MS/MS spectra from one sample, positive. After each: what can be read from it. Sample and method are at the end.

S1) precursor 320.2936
tall (> 50 %): 320.2935 [C21H38NO+ (precursor)]. short (≤ 15 %): 95.0858 [C7H11+]	97.1014 [C7H13+]	97.8987	109.1010 [C8H13+]	121.1011 [C9H13+]	123.0817 [C8H11O+]	123.1166 [C9H15+]	137.1318 [C10H17+]	151.1494 [C11H19+]	162.8167	168.0006	233.8736	239.2201	302.2112	302.2833 [C21H36N+ (H2O lost)].
ID: Tentative composition C21H38NO+. Eluted at 30.9 min.

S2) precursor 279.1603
tall (> 50 %): 149.0233 [C8H5O3+]. short (≤ 15 %): 95.0856 [C7H11+]	109.1013 [C8H13+]	121.1012 [C9H13+]	123.1170 [C9H15+]	137.0962 [C9H13O+]	261.2572.
ID: Likely formula C16H22O4 ([M+H]+, ion C16H23O4+). Likely class: Benzene and substituted derivatives. Eluted at 29.9 min.
Candidates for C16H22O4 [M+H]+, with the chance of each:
  Dibutyl phthalate, CCCCOC(=O)c1ccccc1C(=O)OCCCC: 0.30
  Diisobutyl phthalate, CC(C)COC(=O)c1ccccc1C(=O)OCC(C)C: 0.07
  MEHP, CCCCC(CC)COC(=O)c1ccccc1C(=O)O: 0.05
  not listed: 0.58

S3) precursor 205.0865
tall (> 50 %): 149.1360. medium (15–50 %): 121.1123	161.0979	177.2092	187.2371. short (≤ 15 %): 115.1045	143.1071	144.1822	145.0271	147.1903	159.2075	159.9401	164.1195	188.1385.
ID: The ion is C12H13O3+. This scan alone may not settle the call. Some main peaks are unassigned, so the spectrum may be mixed. Eluted at 30.5 min.

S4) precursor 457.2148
tall (> 50 %): 246.1028 [C16H12N3+]. medium (15–50 %): 247.1105 [C16H13N3+•]	457.2133 [C29H25N6+ (precursor)]. short (≤ 15 %): 401.2244	440.1870 [C29H22N5+ (NH3 lost)]	442.1885 [C28H22N6+•].
ID: Likely Sudan Black B, CC1(C)Nc2cccc3c(N=Nc4ccc(N=Nc5ccccc5)c5ccccc45)ccc(c23)N1 or a close isomer (C29H24N6, [M+H]+). Eluted at 31.3 min.
Candidates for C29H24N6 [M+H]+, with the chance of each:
  Sudan Black B, CC1(C)Nc2cccc3c(N=Nc4ccc(N=Nc5ccccc5)c5ccccc45)ccc(c23)N1: 0.34
  CC1(C)Nc2cccc3ccc(N=Nc4ccc(N=Nc5ccccc5)c5ccccc45)c(c23)N1: 0.08
  not listed: 0.58

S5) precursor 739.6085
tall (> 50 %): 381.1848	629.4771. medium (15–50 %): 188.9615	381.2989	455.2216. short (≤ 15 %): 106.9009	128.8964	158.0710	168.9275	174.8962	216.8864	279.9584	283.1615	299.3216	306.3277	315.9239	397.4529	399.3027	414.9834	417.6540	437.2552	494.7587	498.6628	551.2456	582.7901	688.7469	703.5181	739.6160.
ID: Tentative composition C42H84NaO8+. Another ion of the same compound would help confirm this. Eluted at 30.9 min.

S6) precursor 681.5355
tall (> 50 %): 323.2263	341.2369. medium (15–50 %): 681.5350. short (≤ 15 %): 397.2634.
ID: Candidate ion formulas, none certain: C37H79O6P2+, score 0.54; C39H74N2O5P+, score 0.13. The first would be C37H78O6P2 as [M+H]+. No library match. Eluted at 31.0 min.

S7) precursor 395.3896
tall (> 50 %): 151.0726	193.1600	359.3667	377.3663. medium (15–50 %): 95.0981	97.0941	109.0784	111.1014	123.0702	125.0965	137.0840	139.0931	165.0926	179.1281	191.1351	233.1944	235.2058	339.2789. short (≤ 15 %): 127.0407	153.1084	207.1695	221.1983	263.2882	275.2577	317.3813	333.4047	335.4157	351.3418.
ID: The ion is C26H51O2+. This scan alone may not settle the call. Some main peaks are unassigned, so the spectrum may be mixed. Eluted at 30.5 min.

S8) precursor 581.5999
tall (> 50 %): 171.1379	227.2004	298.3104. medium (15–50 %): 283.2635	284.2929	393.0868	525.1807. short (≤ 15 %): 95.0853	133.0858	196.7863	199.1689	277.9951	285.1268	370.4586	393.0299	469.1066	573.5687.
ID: Small ions: 95.0853 C7H11+. Candidate ion formulas, none certain: C37H77N2O2+, score 0.41. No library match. Eluted at 30.8 min.

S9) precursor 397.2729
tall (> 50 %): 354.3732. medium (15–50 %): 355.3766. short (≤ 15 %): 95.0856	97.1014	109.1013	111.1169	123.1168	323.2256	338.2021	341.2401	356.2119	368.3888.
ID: Small ions: 123.1168 C9H15+, 109.1013 C8H13+, 95.0856 C7H11+. Formula: undetermined. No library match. Eluted at 30.8 min.

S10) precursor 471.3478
tall (> 50 %): 212.0818 [C14H12O2+•]	456.1693. medium (15–50 %): 210.0662 [C14H10O2+•]	224.0819 [C15H12O2+•]	225.0897 [C15H13O2+]	246.1028	247.1105 [C18H15O+]	454.1666. short (≤ 15 %): 109.1013 [C8H13+]	121.1013 [C9H13+]	123.1170 [C9H15+]	135.0806 [C9H11O+]	139.0753 [C8H11O2+]	142.0652	153.0912 [C9H13O2+]	163.1482 [C12H19+]	164.9206	165.1638 [C12H21+]	170.0714	187.1483 [C14H19+]	191.1432 [C13H19O+]	205.1585 [C14H21O+]	209.1535 [C13H21O2+]	211.0738	233.1537 [C15H21O2+]	245.0948	251.1641 [C15H23O3+]	351.1239.
ID: Likely formula C30H46O4 ([M+H]+, ion C30H47O4+). This scan alone may not settle the call. Eluted at 31.2 min.

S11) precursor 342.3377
tall (> 50 %): 324.3263 [C21H42NO+ (H2O lost)]	342.3393 [C21H44NO2+ (precursor)]. medium (15–50 %): 155.1180	229.2354	282.3157 [C19H40N+ (C2H4O2 lost)]	298.3110 [C19H40NO+ (C2H4O lost)]. short (≤ 15 %): 95.0856 [C7H11+]	96.0893	97.1016 [C7H13+]	109.1010 [C8H13+]	111.1169 [C8H15+]	112.1001	113.1019	118.0862 [C5H12NO2+]	123.1170 [C9H15+]	153.1392	154.1222 [C9H16NO+]	154.1436	156.1215	170.1417	171.1452	228.2322 [C14H30NO+]	286.2839	296.3307 [C20H42N+ (CH2O2 lost)]	300.3278 [C19H42NO+ (C2H2O lost)]	311.2950 [C20H39O2+ (CH5N lost)]	314.3428 [C20H44NO+ (CO lost)]	325.9859.
ID: Tentative composition C21H44NO2+. Eluted at 30.3 min.

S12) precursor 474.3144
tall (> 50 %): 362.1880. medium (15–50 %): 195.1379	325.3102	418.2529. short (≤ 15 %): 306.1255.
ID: Losses from the precursor: C4H8 to 418.2529. Candidate ion formulas, none certain: C28H45NO3P+, score 0.13. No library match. Eluted at 30.3 min.

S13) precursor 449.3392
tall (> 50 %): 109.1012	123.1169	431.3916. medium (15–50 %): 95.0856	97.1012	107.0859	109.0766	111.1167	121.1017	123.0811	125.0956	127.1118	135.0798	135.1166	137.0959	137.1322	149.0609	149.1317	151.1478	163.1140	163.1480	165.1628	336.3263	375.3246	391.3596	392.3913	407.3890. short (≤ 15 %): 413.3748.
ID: Small ions: 163.1480 C12H19+, 137.1322 C10H17+, 135.1166 C10H15+, 123.1169 C9H15+, 121.1017 C9H13+, 111.1167 C8H15+, 109.1012 C8H13+, 109.0766 C6H9N2+, 107.0859 C8H11+, 97.1012 C7H13+, 95.0856 C7H11+. Formula: undetermined. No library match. Eluted at 31.9 min.

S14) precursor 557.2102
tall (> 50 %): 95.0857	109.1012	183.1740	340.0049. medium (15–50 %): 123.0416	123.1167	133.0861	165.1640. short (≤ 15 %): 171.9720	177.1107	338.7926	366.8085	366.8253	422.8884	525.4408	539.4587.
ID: Small ions: 165.1640 C12H21+, 123.1167 C9H15+, 109.1012 C8H13+, 95.0857 C7H11+. Formula: undetermined. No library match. Eluted at 31.6 min.

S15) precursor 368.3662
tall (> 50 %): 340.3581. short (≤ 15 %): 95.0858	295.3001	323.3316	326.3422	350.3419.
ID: Candidate ion formulas, none certain: C22H46N3O+, score 0.16. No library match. Eluted at 30.5 min.

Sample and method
Species: Homo sapiens
Instrument: LTQ Orbitrap Velos
Study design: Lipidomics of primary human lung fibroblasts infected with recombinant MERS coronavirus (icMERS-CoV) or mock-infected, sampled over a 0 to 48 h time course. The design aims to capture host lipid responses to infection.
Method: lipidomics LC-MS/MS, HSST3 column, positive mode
Material: primary lung fibroblasts
Time: 0 h
Treatment: mock infection (control)
Study: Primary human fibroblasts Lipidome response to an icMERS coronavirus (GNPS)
